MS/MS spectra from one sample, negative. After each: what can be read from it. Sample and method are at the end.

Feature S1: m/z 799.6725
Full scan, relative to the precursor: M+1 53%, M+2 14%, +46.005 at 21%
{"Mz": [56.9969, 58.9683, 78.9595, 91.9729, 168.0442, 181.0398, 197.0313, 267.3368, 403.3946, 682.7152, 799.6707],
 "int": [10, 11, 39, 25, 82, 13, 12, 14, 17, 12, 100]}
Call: Likely formula C46H93N2O6P ([M-H]-, ion C46H92N2O6P-). RT = 1022 s Energy setting: 27.5.
Peaks:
78.9595 O3P-
168.0442 C4H11NO4P-
181.0398 C4H10N2O4P-
682.7152 C44H92NO3- loss of C2NO3P
799.6707 C46H92N2O6P- (precursor)

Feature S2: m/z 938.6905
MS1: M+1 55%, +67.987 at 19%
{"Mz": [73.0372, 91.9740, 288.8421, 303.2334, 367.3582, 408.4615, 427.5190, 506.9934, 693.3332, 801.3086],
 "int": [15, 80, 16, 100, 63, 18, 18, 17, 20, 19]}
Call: Ion formula probably C51H97NNaO12-. This ion alone may not settle the call. RT = 1024 s Energy setting: 27.5.

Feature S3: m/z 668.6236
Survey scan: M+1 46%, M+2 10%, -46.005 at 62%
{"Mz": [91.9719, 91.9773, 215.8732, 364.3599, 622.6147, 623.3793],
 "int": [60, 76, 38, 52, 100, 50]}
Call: Ion formula probably C41H82NO5-. A better scan would help confirm this. Some main peaks are unassigned, so the spectrum may be mixed. RT = 1026 s Energy setting: 27.5.

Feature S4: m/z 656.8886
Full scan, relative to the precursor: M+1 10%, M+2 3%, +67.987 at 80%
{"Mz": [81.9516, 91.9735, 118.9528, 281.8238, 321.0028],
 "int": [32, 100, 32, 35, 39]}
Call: Likely inorganic or metal-containing ion. RT = 1026 s Energy setting: 27.5.

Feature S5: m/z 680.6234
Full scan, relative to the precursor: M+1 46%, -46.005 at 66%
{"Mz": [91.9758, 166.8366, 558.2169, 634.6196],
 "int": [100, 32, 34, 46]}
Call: Likely inorganic or metal-containing ion. RT = 1026 s Energy setting: 27.5.

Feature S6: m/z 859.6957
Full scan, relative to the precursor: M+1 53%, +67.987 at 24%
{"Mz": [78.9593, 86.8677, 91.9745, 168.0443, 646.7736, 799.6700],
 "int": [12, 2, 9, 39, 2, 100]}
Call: Likely formula C47H95N2O6P ([M+HCOO]-, ion C48H96N2O8P-). RT = 1028 s Energy setting: 27.5.
Peaks:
78.9593 O3P-
168.0443 C4H11NO4P-
799.6700 C46H92N2O6P- loss of C2H4O2

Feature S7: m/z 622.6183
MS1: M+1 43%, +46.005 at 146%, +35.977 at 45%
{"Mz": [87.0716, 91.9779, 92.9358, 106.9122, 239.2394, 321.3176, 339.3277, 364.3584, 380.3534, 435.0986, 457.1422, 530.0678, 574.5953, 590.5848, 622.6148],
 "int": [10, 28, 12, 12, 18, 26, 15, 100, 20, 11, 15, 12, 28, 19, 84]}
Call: Tentatively the lipid Cer 40:0;O2 (C40H81NO3, [M-H]-). RT = 1031 s Energy setting: 27.5.
Peaks:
239.2394 C16H31O-
321.3176 C22H41O-
339.3277 C22H43O2-
364.3584 C24H46NO-
380.3534 C24H46NO2-
574.5953 C39H76NO- loss of CH4O2
622.6148 C40H80NO3- (precursor)

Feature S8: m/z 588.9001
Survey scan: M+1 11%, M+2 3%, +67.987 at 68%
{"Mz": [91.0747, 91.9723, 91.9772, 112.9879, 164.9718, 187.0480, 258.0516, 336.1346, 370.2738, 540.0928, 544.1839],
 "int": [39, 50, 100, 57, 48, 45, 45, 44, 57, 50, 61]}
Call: Likely inorganic or metal-containing ion. A better scan would help confirm this. RT = 1037 s Energy setting: 27.5.

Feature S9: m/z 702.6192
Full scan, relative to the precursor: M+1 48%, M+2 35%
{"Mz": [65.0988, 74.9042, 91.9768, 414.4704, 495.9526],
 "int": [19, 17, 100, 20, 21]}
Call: Ion formula C42H85ClNO4-; adduct and structure open. This ion alone may not settle the call. Some main peaks are unassigned, so the spectrum may be mixed. RT = 1040 s Energy setting: 27.5.

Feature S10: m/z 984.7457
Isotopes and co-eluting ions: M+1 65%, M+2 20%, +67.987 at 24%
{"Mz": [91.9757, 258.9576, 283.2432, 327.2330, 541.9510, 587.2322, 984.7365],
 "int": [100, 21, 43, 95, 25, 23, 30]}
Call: Likely formula C59H104NO8P ([M-H]-, ion C59H103NO8P-). Likely class: Glycerophospholipids. A better scan would help confirm this. RT = 1040 s Energy setting: 27.5.
Candidates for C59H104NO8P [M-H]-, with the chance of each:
25% CCC=CCC=CCC=CCC=CCC=CCC=CCCC(=O)OC(COC=CCCCCCCCCCCCCCC)COP(=O)(O)OCCNC(=O)CCCCCCCCCCCCCCC
14% CCC=CCC=CCC=CCC=CCC=CCC=CCCC(=O)OC(COC=CCCCCCCCCCCCCCCCC)COP(=O)(O)OCCNC(=O)CCCCCCCCCCCCC
61% something else
Peaks:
283.2432 C21H31-
984.7365 C59H103NO8P- (precursor)

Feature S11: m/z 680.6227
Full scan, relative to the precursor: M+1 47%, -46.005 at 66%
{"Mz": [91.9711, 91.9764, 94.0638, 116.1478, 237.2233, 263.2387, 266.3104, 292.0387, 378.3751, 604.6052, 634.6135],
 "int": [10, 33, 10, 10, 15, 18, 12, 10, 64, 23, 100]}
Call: Ion formula probably C42H82NO5-. A better scan would help confirm this. RT = 1047 s Energy setting: 27.5.
Peaks:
237.2233 C16H29O-
263.2387 C18H31O-
378.3751 C25H48NO-
604.6052 C40H78NO2- loss of C2H4O3
634.6135 C41H80NO3- loss of CH2O2

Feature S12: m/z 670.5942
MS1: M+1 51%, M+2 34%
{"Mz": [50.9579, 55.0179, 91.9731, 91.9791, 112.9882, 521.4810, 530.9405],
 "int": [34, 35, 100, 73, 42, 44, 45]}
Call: Likely inorganic or metal-containing ion. RT = 1047 s Energy setting: 27.5.

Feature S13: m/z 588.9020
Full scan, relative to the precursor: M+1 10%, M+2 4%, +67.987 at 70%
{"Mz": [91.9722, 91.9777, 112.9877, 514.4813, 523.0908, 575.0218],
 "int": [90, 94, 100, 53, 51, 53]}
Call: Likely inorganic or metal-containing ion. RT = 1059 s Energy setting: 27.5.

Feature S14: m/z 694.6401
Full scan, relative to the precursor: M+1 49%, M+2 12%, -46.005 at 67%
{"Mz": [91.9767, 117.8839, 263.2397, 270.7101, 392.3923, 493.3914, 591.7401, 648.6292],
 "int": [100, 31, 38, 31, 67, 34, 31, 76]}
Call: Likely inorganic or metal-containing ion. RT = 1062 s Energy setting: 27.5.

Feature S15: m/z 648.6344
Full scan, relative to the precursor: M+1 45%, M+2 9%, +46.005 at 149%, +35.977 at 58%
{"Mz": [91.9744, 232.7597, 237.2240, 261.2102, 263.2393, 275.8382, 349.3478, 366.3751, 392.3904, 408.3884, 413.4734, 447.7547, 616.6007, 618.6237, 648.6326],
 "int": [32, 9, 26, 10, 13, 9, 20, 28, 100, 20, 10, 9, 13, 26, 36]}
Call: Tentatively the lipid Cer 42:1;O2 (C42H83NO3, [M-H]-). RT = 1062 s Energy setting: 27.5.
Peaks:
237.2240 C16H29O-
261.2102 C17H27NO-•
263.2393 C18H31O-
349.3478 C24H45O-
366.3751 C24H48NO-
392.3904 C26H50NO-
408.3884 C26H50NO2-
618.6237 C41H80NO2- loss of CH2O
648.6326 C42H82NO3- (precursor)

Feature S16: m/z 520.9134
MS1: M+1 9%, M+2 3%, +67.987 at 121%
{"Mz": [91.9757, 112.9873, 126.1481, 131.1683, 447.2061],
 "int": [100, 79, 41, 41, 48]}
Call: Likely inorganic or metal-containing ion. A better scan would help confirm this. RT = 1064 s Energy setting: 27.5.

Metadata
Sample origin: Mus musculus
MS platform: Thermo Q Exactive Orbitrap
Treatment: vehicle
Medium: control diet
Material: blood plasma
Run details: chromatography: Reversed phase; Thermo Acclaim C30 (150 x 2.1mm,3um)
Project: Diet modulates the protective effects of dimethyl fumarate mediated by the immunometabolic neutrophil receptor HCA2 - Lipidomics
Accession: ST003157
